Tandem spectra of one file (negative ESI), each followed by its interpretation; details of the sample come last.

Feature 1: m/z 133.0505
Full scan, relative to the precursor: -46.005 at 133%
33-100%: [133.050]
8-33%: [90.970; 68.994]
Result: Composition C5H9O4-; not identified further. A better scan would help confirm this. Retention 22.6 min. Energy setting: 35.

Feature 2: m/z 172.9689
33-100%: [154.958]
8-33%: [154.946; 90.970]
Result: Reads as inorganic or metal-containing ion. Confidence 0.80. Retention 22.7 min. Energy setting: 35.

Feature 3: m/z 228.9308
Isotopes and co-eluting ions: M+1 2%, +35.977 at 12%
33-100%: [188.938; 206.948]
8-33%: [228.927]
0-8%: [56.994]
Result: Reads as inorganic or metal-containing ion. Confidence 0.80. Retention 22.7 min. Energy setting: 35.

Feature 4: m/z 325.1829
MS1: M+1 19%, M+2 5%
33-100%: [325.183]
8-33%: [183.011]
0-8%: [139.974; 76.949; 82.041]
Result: Ion formula probably C18H29O3S-. Retention 22.8 min. Energy setting: 35.

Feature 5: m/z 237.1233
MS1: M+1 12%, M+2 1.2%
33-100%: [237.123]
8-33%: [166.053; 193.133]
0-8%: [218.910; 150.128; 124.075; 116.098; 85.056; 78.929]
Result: Ion formula probably C12H17N2O3-. A better scan would help confirm this. Retention 22.9 min. Energy setting: 35.

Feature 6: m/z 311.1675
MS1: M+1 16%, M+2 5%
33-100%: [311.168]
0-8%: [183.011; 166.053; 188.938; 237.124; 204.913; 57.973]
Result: Ion formula probably C17H27O3S-. Retention 22.9 min. Energy setting: 35.

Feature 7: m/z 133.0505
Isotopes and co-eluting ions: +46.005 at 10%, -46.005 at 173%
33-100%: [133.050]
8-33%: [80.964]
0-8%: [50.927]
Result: Ion formula probably C5H9O4-. A better scan would help confirm this. Retention 23.0 min. Energy setting: 35.

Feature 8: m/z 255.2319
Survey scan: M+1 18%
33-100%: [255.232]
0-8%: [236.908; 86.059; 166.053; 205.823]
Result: Ion formula probably C16H31O2-. Retention 23.0 min. Energy setting: 35.

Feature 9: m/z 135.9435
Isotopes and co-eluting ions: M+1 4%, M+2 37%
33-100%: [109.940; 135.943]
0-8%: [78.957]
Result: Reads as inorganic or metal-containing ion. A better scan would help confirm this. Confidence 0.78. Retention 23.1 min. Energy setting: 35.

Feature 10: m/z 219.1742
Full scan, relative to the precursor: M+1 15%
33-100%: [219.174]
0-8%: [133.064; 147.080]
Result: Ion formula probably C15H23O-. Retention 23.2 min. Energy setting: 35.

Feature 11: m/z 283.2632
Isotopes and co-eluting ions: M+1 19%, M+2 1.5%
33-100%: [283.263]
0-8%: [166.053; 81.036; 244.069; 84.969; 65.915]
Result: Ion formula probably C18H35O2-. Retention 23.2 min. Energy setting: 35.

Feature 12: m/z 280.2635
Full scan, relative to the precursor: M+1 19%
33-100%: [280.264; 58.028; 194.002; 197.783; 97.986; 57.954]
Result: Ion formula probably C18H34NO-. Much of the strong signal is not assigned to this ion. Retention 23.3 min. Energy setting: 35.

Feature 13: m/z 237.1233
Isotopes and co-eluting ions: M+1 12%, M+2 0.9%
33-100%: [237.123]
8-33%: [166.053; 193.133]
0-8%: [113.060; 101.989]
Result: Ion formula probably C12H17N2O3-. A better scan would help confirm this. Retention 23.3 min. Energy setting: 35.

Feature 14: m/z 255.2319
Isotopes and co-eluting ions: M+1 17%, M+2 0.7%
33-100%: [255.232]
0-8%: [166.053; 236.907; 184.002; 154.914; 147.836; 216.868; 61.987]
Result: Ion formula probably C16H31O2-. Retention 23.4 min. Energy setting: 35.

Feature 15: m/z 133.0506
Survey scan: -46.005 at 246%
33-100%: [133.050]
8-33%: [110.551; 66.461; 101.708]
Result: Ion formula probably C5H9O4-. A better scan would help confirm this. Retention 23.4 min. Energy setting: 35.

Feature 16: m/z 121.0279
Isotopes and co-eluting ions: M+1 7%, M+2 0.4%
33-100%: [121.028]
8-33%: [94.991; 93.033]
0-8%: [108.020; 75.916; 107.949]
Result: Mass differences fit CO to 93.033. Small ions: 108.020 C4H2N3O-. Retention 23.6 min. Energy setting: 35.

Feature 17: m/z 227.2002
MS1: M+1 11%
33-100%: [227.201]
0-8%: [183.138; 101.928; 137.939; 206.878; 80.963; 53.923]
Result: Ion formula probably C14H27O2-. A better scan would help confirm this. Retention 23.7 min. Energy setting: 35.

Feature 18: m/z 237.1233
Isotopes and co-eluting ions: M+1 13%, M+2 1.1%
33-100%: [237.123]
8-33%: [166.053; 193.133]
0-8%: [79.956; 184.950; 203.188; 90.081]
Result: Ion formula probably C12H17N2O3-. A better scan would help confirm this. Retention 23.8 min. Energy setting: 35.

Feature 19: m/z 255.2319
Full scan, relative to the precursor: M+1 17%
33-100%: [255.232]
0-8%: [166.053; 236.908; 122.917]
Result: Ion formula probably C16H31O2-. Retention 23.8 min. Energy setting: 35.

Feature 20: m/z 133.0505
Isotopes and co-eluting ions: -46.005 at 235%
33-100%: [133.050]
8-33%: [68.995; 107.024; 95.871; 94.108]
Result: Ion formula probably C5H9O4-. Retention 23.8 min. Energy setting: 35.

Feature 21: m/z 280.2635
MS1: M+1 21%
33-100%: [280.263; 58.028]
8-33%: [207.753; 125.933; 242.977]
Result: Ion formula probably C18H34NO-. A better scan would help confirm this. Much of the strong signal is not assigned to this ion. Retention 23.9 min. Energy setting: 35.

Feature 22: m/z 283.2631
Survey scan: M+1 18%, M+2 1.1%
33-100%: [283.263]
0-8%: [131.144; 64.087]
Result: Composition C18H35O2-; not identified further. A better scan would help confirm this. Confidence 0.90. Retention 24.1 min. Energy setting: 35.
Structure candidates for C18H36O2 [M-H]-, most likely first: stearic acid, CCCCCCCCCCCCCCCCCC(=O)O: 0.31; other: 0.69
Annotated peaks: 131.144 = C8H19O- (C10H16O lost); 283.263 = C18H35O2- precursor

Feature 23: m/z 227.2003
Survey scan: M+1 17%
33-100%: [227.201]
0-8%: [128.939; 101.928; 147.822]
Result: Ion formula probably C14H27O2-. Retention 24.1 min. Energy setting: 35.

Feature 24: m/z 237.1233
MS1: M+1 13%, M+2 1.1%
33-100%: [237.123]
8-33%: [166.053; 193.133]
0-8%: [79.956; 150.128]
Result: Ion formula probably C12H17N2O3-. A better scan would help confirm this. Retention 24.2 min. Energy setting: 35.

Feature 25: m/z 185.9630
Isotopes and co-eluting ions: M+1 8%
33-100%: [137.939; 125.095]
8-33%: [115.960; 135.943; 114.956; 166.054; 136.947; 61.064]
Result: Reads as inorganic or metal-containing ion. Confidence 0.80. Retention 24.2 min. Energy setting: 35.

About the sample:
Source: Mus musculus
MS platform: Thermo Q Exactive Orbitrap
Health: diabetic pregnancy (hyperglycemic)
Material: fetal heart
Time: embryonic day 10
Treatment: 13C-glucose infusion of dam for 3 hours
Genotype: Akita diabetic dam
Dataset: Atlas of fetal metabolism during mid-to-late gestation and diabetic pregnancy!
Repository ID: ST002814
